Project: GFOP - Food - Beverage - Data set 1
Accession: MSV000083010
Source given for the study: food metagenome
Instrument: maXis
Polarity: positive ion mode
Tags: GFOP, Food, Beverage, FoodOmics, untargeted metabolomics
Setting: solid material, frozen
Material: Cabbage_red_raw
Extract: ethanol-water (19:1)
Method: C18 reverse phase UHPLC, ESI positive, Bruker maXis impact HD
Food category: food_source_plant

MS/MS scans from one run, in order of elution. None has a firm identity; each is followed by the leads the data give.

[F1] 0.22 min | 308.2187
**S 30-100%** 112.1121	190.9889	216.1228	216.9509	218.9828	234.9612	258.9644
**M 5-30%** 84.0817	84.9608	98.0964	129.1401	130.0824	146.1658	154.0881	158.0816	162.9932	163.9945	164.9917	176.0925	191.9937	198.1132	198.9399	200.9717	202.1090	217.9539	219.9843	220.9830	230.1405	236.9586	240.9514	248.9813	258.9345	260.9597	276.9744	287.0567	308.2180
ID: The ion is C13H30N3O5+. A better scan would help confirm this. Much of the strong signal is not assigned to this ion.

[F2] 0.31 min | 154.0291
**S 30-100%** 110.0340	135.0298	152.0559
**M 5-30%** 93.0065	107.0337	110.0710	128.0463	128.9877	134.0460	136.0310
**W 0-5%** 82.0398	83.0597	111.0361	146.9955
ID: Fragments with one fitting formula: 107.0337 C3H7O4+.

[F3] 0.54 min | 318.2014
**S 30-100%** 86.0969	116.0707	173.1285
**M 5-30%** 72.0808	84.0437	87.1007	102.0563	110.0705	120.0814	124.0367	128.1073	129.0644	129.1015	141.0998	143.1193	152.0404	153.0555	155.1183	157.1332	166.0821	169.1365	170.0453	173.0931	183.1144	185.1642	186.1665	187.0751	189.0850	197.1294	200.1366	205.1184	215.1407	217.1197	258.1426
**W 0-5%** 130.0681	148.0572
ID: Fragments with one fitting formula: 173.1285 C8H17N2O2+, 157.1332 C8H17N2O+, 128.1073 C7H14NO+, 116.0707 C5H10NO2+, 110.0705 C5H8N3+, 84.0437 C4H6NO+, 72.0808 C4H10N+.

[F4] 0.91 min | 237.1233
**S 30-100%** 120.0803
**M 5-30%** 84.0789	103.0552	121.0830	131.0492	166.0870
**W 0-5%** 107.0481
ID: Ion C12H17N2O3+, likely [M+H]+ of C12H16N2O3; structure open. Likely class: Carboxylic acids and derivatives. A better scan would help confirm this. Estimated probability 0.93.
Chance of each structure for C12H16N2O3 [M+H]+: Ala-phe, CC(N)C(=O)NC(Cc1ccccc1)C(=O)O: 0.28 | beta-Ala-Phe, NCCC(=O)NC(Cc1ccccc1)C(=O)O: 0.06 | none of these: 0.66
Annotated peaks: m/z 166.0870 C9H12NO2+ (loss of C3H5NO) | m/z 131.0492 C9H7O+ (loss of C3H10N2O2) | m/z 120.0803 C8H10N+ (loss of C4H7NO3) | m/z 107.0481 C7H7O+ (loss of C5H10N2O2)

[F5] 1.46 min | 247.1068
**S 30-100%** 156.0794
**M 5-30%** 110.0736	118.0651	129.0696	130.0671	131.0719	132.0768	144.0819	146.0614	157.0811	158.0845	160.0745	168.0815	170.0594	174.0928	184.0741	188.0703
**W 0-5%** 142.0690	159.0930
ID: Fragments with one fitting formula: 129.0696 C10H9+, 118.0651 C8H8N+.

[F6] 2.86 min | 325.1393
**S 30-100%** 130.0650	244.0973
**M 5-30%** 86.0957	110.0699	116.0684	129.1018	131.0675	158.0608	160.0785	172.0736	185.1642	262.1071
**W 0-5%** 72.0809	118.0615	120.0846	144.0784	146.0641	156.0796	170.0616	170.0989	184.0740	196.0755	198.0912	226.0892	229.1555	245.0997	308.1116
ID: Ion C15H21N2O6+, likely [M+NH4]+ of C15H17NO6; structure open. Estimated probability 0.83.
Annotated peaks: m/z 262.1071 C14H16NO4+ (loss of CH5NO2) | m/z 244.0973 C14H14NO3+ (loss of CH7NO3) | m/z 198.0912 C13H12NO+ (loss of C2H9NO5) | m/z 158.0608 C10H8NO+ (loss of C5H13NO5) | m/z 130.0650 C9H8N+ (loss of C6H13NO6) | m/z 129.1018 C6H13N2O+ (loss of C9H8O5) | m/z 86.0957 C5H12N+

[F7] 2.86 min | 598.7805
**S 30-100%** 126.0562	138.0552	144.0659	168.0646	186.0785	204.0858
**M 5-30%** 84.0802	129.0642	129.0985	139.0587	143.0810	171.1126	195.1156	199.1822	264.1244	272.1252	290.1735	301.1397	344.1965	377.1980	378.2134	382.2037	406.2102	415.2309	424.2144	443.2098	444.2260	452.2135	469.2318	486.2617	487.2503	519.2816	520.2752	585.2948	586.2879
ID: Fragments with one fitting formula: 171.1126 C8H15N2O2+, 143.0810 C6H11N2O2+, 138.0552 C7H8NO2+, 84.0802 C5H10N+.

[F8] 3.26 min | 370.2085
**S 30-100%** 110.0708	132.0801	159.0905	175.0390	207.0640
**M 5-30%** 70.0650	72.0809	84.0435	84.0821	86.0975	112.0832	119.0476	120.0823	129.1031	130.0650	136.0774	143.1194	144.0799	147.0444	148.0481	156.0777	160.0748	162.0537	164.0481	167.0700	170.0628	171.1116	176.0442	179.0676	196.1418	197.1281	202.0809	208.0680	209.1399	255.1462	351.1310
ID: Fragments with one fitting formula: 132.0801 C9H10N+, 130.0650 C9H8N+, 110.0708 C5H8N3+, 72.0809 C4H10N+, 70.0650 C4H8N+.
